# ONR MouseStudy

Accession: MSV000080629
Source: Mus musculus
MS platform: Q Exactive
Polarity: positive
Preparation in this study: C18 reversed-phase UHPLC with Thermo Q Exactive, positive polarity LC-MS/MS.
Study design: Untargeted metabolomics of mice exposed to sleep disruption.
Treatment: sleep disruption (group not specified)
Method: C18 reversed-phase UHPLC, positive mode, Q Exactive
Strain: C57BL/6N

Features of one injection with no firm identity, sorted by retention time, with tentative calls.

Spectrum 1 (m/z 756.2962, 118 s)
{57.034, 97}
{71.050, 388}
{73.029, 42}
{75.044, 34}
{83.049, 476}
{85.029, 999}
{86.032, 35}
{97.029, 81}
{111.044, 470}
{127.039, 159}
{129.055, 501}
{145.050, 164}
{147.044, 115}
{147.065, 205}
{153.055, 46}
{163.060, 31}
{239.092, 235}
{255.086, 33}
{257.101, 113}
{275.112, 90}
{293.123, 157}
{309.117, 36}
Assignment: By mass alone: 85.029 C4H5O2+, 71.050 C4H7O+, 57.034 C3H5O+.

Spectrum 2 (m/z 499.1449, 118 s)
{71.049, 253} [C4H7O+]
{85.028, 343} [C4H5O2+]
{97.028, 64} [C5H5O2+]
{105.034, 169} [C7H5O+]
{107.049, 182} [C7H7O+]
{119.049, 45} [C8H7O+]
{137.059, 56} [C8H9O2+]
{140.069, 401}
{147.044, 999}
{167.071, 47} [C9H11O3+]
{171.004, 40}
{177.055, 242} [C10H9O3+]
{193.049, 146} [C10H9O4+]
{203.052, 74}
{233.042, 66}
{301.108, 51} [C17H17O5+]
{324.271, 44}
{327.069, 59}
{417.426, 40}
{449.104, 46}
{467.118, 146} [C21H23O12+ (CH4O lost)]
{499.143, 953} [C22H27O13+ precursor]
Assignment: Ion formula probably C22H27O13+.

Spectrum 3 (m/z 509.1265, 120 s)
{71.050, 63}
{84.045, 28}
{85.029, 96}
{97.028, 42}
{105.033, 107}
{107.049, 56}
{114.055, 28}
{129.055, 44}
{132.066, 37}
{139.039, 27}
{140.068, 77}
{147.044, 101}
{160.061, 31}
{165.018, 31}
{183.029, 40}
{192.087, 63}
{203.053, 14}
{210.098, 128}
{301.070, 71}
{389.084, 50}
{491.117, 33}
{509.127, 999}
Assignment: Mass differences fit H2O to 491.117. By mass alone: 132.066 C5H10NO3+, 114.055 C5H8NO2+, 85.029 C4H5O2+, 84.045 C4H6NO+, 71.050 C4H7O+. Formula candidates: C18H25N2O15+, score 0.26.

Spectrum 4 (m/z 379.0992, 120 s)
{74.097, 34}
{105.033, 27} [C7H5O+]
{107.049, 110} [C7H7O+]
{124.037, 75}
{147.044, 67}
{179.070, 15}
{181.049, 35} [C9H9O4+]
{184.058, 31}
{207.065, 59} [C11H11O4+]
{215.053, 34} [C7H12NaO6+]
{243.089, 26}
{244.090, 39}
{259.057, 124} [C12H12NaO5+]
{289.069, 28} [C13H14NaO6+ (C3H6O3 lost)]
{304.092, 254} [C14H17NaO6+•]
{305.094, 53}
{347.074, 451} [C15H16NaO8+ (CH4O lost)]
{348.078, 87}
{360.105, 36}
{361.089, 148} [C16H18NaO8+ (H2O lost)]
{362.093, 37}
{379.099, 999} [C16H20NaO9+ precursor]
Assignment: Ion formula probably C16H20NaO9+.

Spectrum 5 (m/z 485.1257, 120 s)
{71.050, 53} [C4H7O+]
{85.029, 65} [C4H5O2+]
{97.028, 52} [C5H5O2+]
{105.034, 39} [C7H5O+]
{107.049, 59} [C7H7O+]
{119.049, 34} [C8H7O+]
{123.044, 35} [C7H7O2+]
{145.028, 30}
{147.044, 795}
{148.048, 35}
{155.070, 37} [C8H11O3+]
{177.055, 59} [C10H9O3+]
{183.065, 90} [C9H11O4+]
{202.071, 66}
{203.052, 30}
{286.092, 36}
{379.136, 52} [C17H24NaO8+]
{449.108, 76}
{467.116, 149} [C19H24NaO12+ (H2O lost)]
{468.119, 38}
{485.126, 999} [C19H26NaO13+ precursor]
Assignment: Ion C19H26NaO13+, likely [M+Na]+ of C19H26O13; structure open. Another ion of the same compound would help confirm this.

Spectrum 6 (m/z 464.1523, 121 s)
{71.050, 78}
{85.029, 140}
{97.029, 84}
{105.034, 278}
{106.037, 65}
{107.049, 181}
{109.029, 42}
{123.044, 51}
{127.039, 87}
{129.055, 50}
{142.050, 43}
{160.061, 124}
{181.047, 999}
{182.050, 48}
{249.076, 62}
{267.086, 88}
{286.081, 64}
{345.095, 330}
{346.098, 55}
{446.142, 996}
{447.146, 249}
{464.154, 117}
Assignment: Mass differences fit H2O to 446.142. By mass alone: 85.029 C4H5O2+, 71.050 C4H7O+. Formula candidates: C17H26N3O12+, score 0.18.

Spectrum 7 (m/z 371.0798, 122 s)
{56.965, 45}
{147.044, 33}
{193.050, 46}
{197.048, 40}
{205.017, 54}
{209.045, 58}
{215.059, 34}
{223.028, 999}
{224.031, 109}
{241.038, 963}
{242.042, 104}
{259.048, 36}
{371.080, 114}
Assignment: Reads as metal adduct ion.

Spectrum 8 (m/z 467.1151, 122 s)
{71.049, 21} [C4H7O+]
{85.029, 51} [C4H5O2+]
{97.028, 42} [C5H5O2+]
{105.033, 41} [C7H5O+]
{107.049, 55} [C7H7O+]
{127.039, 21} [C6H7O3+]
{129.055, 17} [C6H9O3+]
{147.044, 71}
{149.024, 34} [C8H5O3+]
{153.018, 101} [C7H5O4+]
{160.060, 89}
{194.003, 25}
{195.029, 16} [C9H7O5+]
{203.053, 20}
{215.070, 47} [C13H11O3+]
{243.065, 91} [C14H11O4+]
{271.060, 27} [C15H11O5+]
{289.070, 81} [C15H13O6+]
{448.148, 25}
{449.105, 70} [C21H21O11+ (H2O lost)]
{450.109, 18}
{467.115, 999} [C21H23O12+ precursor]
Assignment: Ion formula probably C21H23O12+.
